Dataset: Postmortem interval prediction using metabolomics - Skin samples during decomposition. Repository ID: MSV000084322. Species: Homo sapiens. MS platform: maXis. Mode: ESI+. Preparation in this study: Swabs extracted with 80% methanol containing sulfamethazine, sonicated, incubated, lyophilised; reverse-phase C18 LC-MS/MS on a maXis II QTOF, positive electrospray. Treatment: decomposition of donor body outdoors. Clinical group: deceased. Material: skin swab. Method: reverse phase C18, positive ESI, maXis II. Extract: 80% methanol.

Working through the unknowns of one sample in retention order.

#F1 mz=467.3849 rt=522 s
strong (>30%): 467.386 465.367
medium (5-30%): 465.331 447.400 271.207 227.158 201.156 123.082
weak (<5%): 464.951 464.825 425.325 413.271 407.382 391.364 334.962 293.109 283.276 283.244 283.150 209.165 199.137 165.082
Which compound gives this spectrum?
Composition C30H52NaO2+; not identified further. This ion alone may not settle the call.

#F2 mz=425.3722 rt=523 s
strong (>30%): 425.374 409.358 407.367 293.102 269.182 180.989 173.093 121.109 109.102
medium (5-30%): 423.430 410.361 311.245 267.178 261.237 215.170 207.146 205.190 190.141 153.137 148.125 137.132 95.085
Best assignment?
Best ion formula, uncertain: C30H49O+. This scan alone may not settle the call. Much of the strong signal is not assigned to this ion.

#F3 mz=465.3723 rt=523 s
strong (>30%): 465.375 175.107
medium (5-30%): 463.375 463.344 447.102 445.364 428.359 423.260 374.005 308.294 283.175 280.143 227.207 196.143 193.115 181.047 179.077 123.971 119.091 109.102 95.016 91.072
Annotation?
Best ion formula, uncertain: C30H50NaO2+. This ion alone may not settle the call.

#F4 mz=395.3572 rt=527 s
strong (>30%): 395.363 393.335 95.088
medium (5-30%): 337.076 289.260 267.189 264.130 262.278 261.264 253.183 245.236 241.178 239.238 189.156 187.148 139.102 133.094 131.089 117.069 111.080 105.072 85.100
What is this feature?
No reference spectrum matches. Formula: undetermined. Fragments with one fitting formula: 85.100 C6H13+.

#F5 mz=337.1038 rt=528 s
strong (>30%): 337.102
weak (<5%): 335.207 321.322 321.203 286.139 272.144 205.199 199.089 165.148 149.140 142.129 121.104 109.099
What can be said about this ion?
Composition C18H18NaO5+; not identified further. This ion alone may not settle the call.

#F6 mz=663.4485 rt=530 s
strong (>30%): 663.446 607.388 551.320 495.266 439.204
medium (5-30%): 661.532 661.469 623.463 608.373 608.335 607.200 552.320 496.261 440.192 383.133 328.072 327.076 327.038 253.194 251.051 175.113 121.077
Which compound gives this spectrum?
[M+H]+ of C42H63O4P; a weak lead is Tris(2,4-di-tert-butylphenyl)phosphate, CC(C)(C)c1ccc(OP(=O)(Oc2ccc(C(C)(C)C)cc2C(C)(C)C)Oc2ccc(C(C)(C)C)cc2C(C)(C)C)c(C(C)(C)C)c1 or something close to it.

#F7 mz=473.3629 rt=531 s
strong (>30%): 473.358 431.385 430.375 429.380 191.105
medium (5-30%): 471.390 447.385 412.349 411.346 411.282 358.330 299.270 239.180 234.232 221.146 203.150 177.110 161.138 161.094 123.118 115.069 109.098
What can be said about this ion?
Best ion formula, uncertain: C30H49O4+. This scan alone may not settle the call. Much of the strong signal is not assigned to this ion.

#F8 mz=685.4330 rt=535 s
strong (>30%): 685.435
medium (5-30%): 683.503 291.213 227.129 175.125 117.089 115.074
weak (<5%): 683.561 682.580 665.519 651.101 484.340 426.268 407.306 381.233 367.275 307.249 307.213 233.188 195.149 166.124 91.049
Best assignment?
Best ion formula, uncertain: C42H63NaO4P+. This ion alone may not settle the call.

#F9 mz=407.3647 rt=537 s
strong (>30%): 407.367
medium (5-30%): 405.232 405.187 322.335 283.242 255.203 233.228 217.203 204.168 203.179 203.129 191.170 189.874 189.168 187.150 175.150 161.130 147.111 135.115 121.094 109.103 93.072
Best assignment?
Best ion formula, uncertain: C30H47+. This scan alone may not settle the call.

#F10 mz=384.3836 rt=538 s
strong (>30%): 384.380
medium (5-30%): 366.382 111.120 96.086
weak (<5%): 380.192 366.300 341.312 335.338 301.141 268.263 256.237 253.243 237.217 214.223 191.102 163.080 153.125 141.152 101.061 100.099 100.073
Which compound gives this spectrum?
Best ion formula, uncertain: C24H50NO2+. This scan alone may not settle the call.

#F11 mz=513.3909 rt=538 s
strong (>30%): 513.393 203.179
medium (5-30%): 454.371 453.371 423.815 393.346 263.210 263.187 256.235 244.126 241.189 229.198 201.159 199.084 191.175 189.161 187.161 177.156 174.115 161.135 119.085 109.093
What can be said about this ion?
Composition C33H53O4+; not identified further. This scan alone may not settle the call. Much of the strong signal is not assigned to this ion.

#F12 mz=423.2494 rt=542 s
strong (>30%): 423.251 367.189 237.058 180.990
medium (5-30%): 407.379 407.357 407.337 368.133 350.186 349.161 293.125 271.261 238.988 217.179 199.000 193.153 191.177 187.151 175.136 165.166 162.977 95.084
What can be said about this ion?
Best ion formula, uncertain: C20H40O7P+. This scan alone may not settle the call. Much of the strong signal is not assigned to this ion.

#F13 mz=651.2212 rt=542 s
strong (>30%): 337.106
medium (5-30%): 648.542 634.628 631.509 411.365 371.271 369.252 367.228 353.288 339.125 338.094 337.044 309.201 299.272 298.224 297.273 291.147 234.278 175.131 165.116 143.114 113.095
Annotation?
Composition C36H36NaO10+; not identified further. This scan alone may not settle the call.

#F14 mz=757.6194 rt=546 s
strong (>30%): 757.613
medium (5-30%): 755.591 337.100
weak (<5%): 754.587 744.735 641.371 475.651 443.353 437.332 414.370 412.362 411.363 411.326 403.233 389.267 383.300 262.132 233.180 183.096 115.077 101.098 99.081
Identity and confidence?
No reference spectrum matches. Formula: undetermined. Fragments with one fitting formula: 115.077 C6H11O2+, 101.098 C6H13O+.

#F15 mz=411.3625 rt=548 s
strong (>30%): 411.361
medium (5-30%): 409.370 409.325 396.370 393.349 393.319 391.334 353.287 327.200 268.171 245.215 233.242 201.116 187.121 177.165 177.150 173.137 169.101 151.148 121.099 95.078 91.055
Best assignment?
Best ion formula, uncertain: C29H47O+. This scan alone may not settle the call.
